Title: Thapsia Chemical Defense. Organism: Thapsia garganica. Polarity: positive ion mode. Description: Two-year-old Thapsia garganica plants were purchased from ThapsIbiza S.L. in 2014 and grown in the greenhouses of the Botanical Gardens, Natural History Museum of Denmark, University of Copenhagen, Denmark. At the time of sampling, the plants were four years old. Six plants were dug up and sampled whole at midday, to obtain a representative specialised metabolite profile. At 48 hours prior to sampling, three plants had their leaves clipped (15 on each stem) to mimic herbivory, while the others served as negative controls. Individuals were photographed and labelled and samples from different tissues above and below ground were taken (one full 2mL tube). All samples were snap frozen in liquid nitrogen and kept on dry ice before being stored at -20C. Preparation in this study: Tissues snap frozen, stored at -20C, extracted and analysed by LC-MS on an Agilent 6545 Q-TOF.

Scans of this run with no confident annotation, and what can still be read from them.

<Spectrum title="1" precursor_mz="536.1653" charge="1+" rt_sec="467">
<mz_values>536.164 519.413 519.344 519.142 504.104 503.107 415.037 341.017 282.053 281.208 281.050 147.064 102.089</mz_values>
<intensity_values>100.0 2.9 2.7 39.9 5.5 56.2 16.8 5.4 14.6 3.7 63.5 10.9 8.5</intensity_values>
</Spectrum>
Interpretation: Reads as siloxane background ion.

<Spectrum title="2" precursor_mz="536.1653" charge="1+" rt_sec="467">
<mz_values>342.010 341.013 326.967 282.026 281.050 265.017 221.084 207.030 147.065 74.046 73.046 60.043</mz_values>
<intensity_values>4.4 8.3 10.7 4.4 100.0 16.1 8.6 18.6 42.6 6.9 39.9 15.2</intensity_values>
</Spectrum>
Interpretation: Reads as siloxane background ion.

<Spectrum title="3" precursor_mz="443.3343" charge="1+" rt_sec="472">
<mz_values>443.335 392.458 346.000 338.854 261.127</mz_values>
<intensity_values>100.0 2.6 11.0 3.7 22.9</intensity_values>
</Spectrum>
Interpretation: Tentative composition C23H48NaO6+. This scan alone may not settle the call.

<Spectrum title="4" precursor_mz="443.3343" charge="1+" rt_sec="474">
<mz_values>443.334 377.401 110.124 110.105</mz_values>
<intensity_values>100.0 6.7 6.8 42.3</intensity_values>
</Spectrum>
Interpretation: Tentative composition C23H48NaO6+. This scan alone may not settle the call.

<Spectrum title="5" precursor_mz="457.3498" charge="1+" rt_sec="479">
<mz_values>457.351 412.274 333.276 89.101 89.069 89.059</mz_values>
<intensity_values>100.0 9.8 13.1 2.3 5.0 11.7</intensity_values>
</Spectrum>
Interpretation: Tentative composition C24H50NaO6+. This scan alone may not settle the call.
Chance of each structure for C24H50O6 [M+Na]+: CCCCCCCCCCCCCCOCCOCCOCCOCCOCCO: 26% | none of these: 74%

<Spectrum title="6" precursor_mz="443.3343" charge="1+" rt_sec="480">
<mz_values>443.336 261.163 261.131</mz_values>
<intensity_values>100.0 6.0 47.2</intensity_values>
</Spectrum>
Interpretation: Tentative composition C23H48NaO6+.

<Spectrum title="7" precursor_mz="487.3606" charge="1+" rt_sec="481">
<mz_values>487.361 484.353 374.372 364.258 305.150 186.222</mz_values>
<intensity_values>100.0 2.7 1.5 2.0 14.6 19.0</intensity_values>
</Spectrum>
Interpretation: Tentative composition C25H52NaO7+. This scan alone may not settle the call.

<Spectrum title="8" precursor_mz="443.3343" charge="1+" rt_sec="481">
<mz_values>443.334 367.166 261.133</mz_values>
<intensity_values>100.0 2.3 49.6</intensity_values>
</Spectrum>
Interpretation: Tentative composition C23H48NaO6+. This scan alone may not settle the call.
